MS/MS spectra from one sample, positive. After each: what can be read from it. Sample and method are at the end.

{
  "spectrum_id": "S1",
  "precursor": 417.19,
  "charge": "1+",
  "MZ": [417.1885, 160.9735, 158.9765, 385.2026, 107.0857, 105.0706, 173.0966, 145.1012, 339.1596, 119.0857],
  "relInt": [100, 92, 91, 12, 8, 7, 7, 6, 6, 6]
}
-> Small ions: 119.0857 C9H11+, 107.0857 C8H11+, 105.0706 C8H9+. No formula scored well. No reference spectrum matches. Elutes at 9.4 min.

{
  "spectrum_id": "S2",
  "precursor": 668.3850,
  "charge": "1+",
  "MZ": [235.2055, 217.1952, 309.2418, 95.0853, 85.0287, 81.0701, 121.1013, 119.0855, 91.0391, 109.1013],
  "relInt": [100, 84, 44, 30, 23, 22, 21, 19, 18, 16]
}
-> Small ions: 121.1013 C9H13+, 119.0855 C9H11+, 109.1013 C8H13+, 95.0853 C7H11+, 91.0391 C3H7O3+, 85.0287 C4H5O2+, 81.0701 C6H9+. No formula scored well. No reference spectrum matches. Elutes at 9.4 min.

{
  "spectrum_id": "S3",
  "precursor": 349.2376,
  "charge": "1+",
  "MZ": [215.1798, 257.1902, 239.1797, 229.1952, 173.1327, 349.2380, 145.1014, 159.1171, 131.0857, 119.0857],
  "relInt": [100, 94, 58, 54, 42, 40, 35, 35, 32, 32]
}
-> Small ions: 173.1327 C13H17+, 159.1171 C12H15+, 131.0857 C10H11+, 119.0857 C9H11+. No formula scored well. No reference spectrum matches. Elutes at 9.7 min.

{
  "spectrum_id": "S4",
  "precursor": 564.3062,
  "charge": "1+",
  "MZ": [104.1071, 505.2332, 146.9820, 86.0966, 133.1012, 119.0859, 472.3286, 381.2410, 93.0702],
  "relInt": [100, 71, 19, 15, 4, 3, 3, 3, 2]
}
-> Small ions: 104.1071 C5H14NO+, 86.0966 C5H12N+. Possible markers: 104.1071 (choline). No formula scored well. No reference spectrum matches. Elutes at 9.8 min.

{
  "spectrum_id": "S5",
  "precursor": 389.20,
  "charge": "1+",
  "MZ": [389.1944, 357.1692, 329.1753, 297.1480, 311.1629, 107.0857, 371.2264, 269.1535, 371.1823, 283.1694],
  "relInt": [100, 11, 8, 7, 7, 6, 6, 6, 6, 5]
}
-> Reads as calcium adduct ion (CaC18H36NO3Cl+). (p = 0.50). Elutes at 9.7 min.

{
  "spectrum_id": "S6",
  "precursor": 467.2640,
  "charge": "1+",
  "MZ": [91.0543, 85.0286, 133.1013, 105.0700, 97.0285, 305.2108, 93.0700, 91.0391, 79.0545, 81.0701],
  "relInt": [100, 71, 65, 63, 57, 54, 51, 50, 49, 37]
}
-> Small ions: 133.1013 C10H13+, 105.0700 C8H9+, 97.0285 C5H5O2+, 93.0700 C7H9+, 91.0543 C7H7+, 91.0391 C3H7O3+, 85.0286 C4H5O2+, 81.0701 C6H9+, 79.0545 C6H7+. Possible markers: 91.0543 (benzyl or tropylium). No formula scored well. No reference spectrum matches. Elutes at 9.3 min.

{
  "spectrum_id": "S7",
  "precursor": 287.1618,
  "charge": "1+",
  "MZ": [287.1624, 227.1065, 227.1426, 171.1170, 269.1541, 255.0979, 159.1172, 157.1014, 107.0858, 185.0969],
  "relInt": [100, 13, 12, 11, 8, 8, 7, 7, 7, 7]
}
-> Small ions: 159.1172 C12H15+, 107.0858 C8H11+. No formula scored well. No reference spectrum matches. Elutes at 9.6 min.

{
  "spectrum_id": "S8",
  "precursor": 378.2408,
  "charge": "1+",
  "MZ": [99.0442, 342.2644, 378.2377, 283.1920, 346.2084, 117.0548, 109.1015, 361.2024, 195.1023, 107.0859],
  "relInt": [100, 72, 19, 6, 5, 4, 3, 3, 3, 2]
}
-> Small ions: 99.0442 C5H7O2+. No formula scored well. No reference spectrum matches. Elutes at 9.2 min.

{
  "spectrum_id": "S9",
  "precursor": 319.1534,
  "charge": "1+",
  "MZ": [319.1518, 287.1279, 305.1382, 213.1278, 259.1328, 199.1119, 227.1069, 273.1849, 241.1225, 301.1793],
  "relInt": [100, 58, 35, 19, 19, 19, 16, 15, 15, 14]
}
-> No formula scored well. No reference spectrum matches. Elutes at 9.4 min.

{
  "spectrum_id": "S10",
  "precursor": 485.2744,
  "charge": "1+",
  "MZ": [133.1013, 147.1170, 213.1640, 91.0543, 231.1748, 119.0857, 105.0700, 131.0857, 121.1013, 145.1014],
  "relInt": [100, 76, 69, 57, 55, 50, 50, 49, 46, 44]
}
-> Small ions: 147.1170 C11H15+, 133.1013 C10H13+, 131.0857 C10H11+, 121.1013 C9H13+, 119.0857 C9H11+, 105.0700 C8H9+, 91.0543 C7H7+. Possible markers: 91.0543 (benzyl or tropylium). No formula scored well. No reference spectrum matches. Elutes at 9.3 min.

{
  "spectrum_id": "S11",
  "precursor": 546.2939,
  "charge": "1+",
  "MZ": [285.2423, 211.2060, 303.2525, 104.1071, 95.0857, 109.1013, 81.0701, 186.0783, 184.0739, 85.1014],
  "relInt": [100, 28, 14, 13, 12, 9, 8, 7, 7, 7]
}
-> Small ions: 109.1013 C8H13+, 104.1071 C5H14NO+, 95.0857 C7H11+, 85.1014 C6H13+, 81.0701 C6H9+. No formula scored well. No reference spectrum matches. Elutes at 9.7 min.

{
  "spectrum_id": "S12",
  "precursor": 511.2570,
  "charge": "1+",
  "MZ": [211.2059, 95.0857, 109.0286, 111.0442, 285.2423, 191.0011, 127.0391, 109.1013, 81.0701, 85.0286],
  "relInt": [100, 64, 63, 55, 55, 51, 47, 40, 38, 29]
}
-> Small ions: 127.0391 C6H7O3+, 111.0442 C6H7O2+, 109.1013 C8H13+, 109.0286 C6H5O2+, 95.0857 C7H11+, 85.0286 C4H5O2+, 81.0701 C6H9+. No formula scored well. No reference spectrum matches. Elutes at 9.7 min.

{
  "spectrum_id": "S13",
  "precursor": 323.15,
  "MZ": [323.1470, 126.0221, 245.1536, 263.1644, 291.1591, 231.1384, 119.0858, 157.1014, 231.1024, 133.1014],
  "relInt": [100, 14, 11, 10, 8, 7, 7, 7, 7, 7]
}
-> Small ions: 133.1014 C10H13+, 119.0858 C9H11+. No formula scored well. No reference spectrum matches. Elutes at 9.2 min.

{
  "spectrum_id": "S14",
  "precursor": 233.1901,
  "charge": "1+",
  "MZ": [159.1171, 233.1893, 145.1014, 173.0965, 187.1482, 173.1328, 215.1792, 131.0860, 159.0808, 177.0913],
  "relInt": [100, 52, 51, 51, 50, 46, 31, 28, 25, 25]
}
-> Small ions: 173.1328 C13H17+, 159.1171 C12H15+, 131.0860 C10H11+. No formula scored well. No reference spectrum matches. Elutes at 9.6 min.

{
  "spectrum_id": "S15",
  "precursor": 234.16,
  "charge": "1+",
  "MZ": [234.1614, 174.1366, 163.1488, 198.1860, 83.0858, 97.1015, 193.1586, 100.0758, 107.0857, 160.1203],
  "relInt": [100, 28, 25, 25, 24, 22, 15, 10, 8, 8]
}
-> Small ions: 163.1488 C12H19+, 107.0857 C8H11+, 100.0758 C5H10NO+, 97.1015 C7H13+, 83.0858 C6H11+. No formula scored well. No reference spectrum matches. Elutes at 9.8 min.

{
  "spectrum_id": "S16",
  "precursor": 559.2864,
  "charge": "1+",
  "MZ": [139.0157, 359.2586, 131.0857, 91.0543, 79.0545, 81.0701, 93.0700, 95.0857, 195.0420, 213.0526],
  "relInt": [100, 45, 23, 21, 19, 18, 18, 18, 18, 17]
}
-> Small ions: 131.0857 C10H11+, 95.0857 C7H11+, 93.0700 C7H9+, 91.0543 C7H7+, 81.0701 C6H9+, 79.0545 C6H7+. Possible markers: 91.0543 (benzyl or tropylium). No formula scored well. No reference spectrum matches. Elutes at 9.8 min.

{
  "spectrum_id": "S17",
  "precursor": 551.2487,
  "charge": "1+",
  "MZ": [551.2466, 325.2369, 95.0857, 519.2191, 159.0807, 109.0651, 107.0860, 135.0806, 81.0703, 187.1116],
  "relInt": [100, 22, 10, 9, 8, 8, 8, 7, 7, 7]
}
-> Small ions: 135.0806 C9H11O+, 109.0651 C7H9O+, 107.0860 C8H11+, 95.0857 C7H11+, 81.0703 C6H9+. No formula scored well. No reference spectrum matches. Elutes at 9.6 min.

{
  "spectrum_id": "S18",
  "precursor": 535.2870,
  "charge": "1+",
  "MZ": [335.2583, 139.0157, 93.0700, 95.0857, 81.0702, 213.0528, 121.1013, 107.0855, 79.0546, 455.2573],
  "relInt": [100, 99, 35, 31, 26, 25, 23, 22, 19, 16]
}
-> Small ions: 121.1013 C9H13+, 107.0855 C8H11+, 95.0857 C7H11+, 93.0700 C7H9+, 81.0702 C6H9+, 79.0546 C6H7+. No formula scored well. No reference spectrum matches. Elutes at 9.8 min.

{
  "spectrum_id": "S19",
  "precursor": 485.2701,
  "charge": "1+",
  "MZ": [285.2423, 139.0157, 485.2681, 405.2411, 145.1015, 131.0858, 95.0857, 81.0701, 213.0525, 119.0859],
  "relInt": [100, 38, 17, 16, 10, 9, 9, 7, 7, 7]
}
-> Small ions: 131.0858 C10H11+, 119.0859 C9H11+, 95.0857 C7H11+, 81.0701 C6H9+. No formula scored well. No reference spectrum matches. Elutes at 9.7 min.

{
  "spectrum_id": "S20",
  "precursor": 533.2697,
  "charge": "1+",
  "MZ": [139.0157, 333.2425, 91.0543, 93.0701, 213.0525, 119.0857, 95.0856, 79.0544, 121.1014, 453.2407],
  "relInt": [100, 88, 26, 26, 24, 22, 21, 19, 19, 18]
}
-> Small ions: 121.1014 C9H13+, 119.0857 C9H11+, 95.0856 C7H11+, 93.0701 C7H9+, 91.0543 C7H7+, 79.0544 C6H7+. Possible markers: 91.0543 (benzyl or tropylium). No formula scored well. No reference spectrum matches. Elutes at 9.5 min.

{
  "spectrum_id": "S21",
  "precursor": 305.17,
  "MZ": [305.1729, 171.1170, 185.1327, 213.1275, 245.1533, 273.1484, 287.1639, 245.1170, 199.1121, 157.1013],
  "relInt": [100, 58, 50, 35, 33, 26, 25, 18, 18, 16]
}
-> Small ions: 171.1170 C13H15+. No formula scored well. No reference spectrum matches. Elutes at 9.4 min.

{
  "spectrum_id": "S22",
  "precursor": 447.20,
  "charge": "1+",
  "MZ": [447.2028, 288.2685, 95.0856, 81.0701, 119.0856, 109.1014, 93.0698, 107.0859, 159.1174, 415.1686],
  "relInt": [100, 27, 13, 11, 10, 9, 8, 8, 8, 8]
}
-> Small ions: 159.1174 C12H15+, 119.0856 C9H11+, 109.1014 C8H13+, 107.0859 C8H11+, 95.0856 C7H11+, 93.0698 C7H9+, 81.0701 C6H9+. No formula scored well. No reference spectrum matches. Elutes at 9.4 min.

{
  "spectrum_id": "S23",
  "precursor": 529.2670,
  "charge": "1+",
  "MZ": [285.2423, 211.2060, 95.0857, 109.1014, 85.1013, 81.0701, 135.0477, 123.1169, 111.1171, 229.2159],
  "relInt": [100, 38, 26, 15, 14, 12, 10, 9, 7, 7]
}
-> Small ions: 123.1169 C9H15+, 111.1171 C8H15+, 109.1014 C8H13+, 95.0857 C7H11+, 85.1013 C6H13+, 81.0701 C6H9+. No formula scored well. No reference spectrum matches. Elutes at 9.7 min.

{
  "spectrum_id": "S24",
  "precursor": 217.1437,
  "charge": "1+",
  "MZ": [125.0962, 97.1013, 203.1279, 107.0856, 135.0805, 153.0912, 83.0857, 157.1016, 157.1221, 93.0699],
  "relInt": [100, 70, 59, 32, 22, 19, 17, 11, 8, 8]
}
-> Small ions: 125.0962 C8H13O+, 97.1013 C7H13+, 83.0857 C6H11+. No formula scored well. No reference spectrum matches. Elutes at 9.2 min.

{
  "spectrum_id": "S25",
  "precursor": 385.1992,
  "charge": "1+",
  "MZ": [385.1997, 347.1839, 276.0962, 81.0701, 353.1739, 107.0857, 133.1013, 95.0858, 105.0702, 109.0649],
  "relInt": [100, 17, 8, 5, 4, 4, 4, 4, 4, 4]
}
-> Small ions: 133.1013 C10H13+, 109.0649 C7H9O+, 107.0857 C8H11+, 105.0702 C8H9+, 95.0858 C7H11+, 81.0701 C6H9+. No formula scored well. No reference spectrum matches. Elutes at 9.8 min.

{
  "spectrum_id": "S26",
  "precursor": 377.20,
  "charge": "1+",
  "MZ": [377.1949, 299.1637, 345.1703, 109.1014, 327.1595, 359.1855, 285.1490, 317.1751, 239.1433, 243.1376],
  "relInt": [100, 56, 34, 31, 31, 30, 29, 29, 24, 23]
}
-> Small ions: 109.1014 C8H13+. No formula scored well. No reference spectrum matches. Elutes at 9.3 min.

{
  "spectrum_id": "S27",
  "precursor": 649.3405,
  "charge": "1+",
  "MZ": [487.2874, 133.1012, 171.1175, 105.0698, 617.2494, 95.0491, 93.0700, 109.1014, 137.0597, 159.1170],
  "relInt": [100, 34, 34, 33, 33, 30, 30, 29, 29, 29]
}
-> Small ions: 171.1175 C13H15+, 159.1170 C12H15+, 133.1012 C10H13+, 109.1014 C8H13+, 105.0698 C8H9+, 95.0491 C6H7O+, 93.0700 C7H9+. No formula scored well. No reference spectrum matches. Elutes at 9.6 min.

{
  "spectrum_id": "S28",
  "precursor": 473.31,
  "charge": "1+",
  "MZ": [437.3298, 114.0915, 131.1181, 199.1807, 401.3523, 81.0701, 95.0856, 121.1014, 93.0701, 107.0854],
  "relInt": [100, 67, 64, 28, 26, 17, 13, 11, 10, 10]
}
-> Small ions: 131.1181 C6H15N2O+, 121.1014 C9H13+, 114.0915 C6H12NO+, 107.0854 C8H11+, 95.0856 C7H11+, 93.0701 C7H9+, 81.0701 C6H9+. No formula scored well. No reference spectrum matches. Elutes at 9.7 min.

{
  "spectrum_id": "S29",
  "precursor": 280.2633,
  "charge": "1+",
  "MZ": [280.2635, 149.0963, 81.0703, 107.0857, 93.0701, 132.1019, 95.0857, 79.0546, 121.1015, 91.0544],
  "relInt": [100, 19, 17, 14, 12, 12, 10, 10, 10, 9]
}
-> Small ions: 121.1015 C9H13+, 107.0857 C8H11+, 95.0857 C7H11+, 93.0701 C7H9+, 81.0703 C6H9+, 79.0546 C6H7+. No formula scored well. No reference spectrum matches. Elutes at 9.7 min.

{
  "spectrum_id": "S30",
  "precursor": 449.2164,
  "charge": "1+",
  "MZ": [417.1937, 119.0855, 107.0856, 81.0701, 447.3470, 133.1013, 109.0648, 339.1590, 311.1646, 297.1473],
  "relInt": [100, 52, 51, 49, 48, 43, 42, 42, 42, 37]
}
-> Small ions: 133.1013 C10H13+, 119.0855 C9H11+, 109.0648 C7H9O+, 107.0856 C8H11+, 81.0701 C6H9+. No formula scored well. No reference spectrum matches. Elutes at 9.3 min.

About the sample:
Source given for the study: environmental samples
Acquired on: Q Exactive
Extract: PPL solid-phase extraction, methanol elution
Latitude and longitude as deposited: 34.85 N, 121.44 W
Method: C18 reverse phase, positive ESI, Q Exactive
Material: seawater dissolved organic matter
Dataset: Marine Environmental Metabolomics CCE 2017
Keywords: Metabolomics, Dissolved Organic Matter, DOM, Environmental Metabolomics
